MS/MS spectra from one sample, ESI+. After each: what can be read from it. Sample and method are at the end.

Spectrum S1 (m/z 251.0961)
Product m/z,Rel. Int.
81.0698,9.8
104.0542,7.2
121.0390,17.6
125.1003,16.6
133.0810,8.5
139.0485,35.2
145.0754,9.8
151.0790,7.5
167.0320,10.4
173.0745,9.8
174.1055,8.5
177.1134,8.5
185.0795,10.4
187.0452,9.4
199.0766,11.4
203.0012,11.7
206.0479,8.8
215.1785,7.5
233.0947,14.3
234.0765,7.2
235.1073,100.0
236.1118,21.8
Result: By mass alone: 81.0698 C6H9+. No confident formula. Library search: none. RT = 0.7 min

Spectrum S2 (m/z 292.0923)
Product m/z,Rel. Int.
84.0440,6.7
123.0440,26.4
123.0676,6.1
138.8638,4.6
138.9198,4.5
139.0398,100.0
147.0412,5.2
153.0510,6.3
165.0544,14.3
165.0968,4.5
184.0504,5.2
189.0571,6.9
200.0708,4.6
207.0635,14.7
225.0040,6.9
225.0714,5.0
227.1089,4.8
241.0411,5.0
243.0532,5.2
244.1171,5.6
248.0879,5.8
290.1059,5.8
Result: Best ion formula, uncertain: C13H14N3O5+. Estimated probability 0.68. RT = 1.4 min.
Fragment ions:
- 84.0440 C4H6NO+
- 123.0440 C7H7O2+
- 139.0398 C7H7O3+
- 147.0412 C4H7N2O4+
- 153.0510 C3H9N2O5+
- 165.0544 C9H9O3+
- 184.0504 C10H6N3O+
- 200.0708 C12H10NO2+ (CH4N2O3 lost)
- 207.0635 C9H9N3O3+•

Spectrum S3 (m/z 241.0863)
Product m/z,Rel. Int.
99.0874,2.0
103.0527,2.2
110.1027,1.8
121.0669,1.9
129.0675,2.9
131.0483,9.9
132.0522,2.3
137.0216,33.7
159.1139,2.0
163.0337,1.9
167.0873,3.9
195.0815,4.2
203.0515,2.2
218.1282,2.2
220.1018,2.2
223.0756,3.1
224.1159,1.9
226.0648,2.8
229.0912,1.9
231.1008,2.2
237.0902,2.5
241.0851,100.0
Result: Ion formula C15H13O3+; adduct and structure open. RT = 4.2 min

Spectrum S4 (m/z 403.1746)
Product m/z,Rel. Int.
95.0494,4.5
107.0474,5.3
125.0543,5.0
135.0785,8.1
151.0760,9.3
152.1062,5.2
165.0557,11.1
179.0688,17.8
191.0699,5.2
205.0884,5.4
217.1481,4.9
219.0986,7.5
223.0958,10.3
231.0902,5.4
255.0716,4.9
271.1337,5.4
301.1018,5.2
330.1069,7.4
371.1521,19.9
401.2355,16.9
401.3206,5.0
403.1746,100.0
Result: Best ion formula, uncertain: C22H27O7+. RT = 4.5 min

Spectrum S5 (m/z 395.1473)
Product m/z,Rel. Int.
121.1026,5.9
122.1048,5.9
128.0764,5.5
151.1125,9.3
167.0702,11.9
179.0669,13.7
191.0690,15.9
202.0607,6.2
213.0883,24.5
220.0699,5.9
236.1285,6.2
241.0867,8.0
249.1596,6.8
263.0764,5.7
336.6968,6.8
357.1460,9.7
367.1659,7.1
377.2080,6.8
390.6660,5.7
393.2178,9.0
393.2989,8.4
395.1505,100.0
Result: By mass alone: 151.1125 C10H15O+. No confident formula. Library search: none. RT = 5.3 min

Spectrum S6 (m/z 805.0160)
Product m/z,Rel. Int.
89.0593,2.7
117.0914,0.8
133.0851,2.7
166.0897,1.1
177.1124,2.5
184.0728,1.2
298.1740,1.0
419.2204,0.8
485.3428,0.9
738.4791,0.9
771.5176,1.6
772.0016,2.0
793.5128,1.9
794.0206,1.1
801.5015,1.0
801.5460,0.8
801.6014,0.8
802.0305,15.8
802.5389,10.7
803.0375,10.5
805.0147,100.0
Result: By mass alone: 117.0914 C6H13O2+, 89.0593 C4H9O2+. No confident formula. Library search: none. RT = 7.3 min

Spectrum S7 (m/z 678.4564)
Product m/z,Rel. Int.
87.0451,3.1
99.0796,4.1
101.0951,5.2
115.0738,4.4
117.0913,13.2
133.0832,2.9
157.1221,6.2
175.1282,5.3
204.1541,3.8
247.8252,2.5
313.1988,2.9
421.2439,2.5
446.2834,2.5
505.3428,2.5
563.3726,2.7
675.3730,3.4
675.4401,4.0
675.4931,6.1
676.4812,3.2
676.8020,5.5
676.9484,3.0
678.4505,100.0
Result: By mass alone: 117.0913 C6H13O2+. No confident formula. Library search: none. RT = 8.6 min

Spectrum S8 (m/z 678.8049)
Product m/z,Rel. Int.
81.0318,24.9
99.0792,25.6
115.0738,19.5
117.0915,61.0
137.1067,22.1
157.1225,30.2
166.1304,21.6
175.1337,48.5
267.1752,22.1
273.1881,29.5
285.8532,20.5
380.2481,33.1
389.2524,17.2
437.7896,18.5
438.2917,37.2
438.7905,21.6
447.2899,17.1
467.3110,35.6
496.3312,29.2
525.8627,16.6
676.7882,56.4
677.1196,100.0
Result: By mass alone: 157.1225 C9H17O2+, 117.0915 C6H13O2+. No confident formula. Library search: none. RT = 9.7 min

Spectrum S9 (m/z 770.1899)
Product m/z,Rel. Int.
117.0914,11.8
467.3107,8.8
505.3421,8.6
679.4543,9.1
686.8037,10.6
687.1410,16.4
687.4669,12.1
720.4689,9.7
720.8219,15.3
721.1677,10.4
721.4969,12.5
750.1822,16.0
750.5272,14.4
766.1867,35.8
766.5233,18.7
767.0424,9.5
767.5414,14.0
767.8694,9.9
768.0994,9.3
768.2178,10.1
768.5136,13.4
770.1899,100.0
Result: Mass differences fit HF to 750.1822. By mass alone: 117.0914 C6H13O2+. No confident formula. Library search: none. RT = 9.8 min
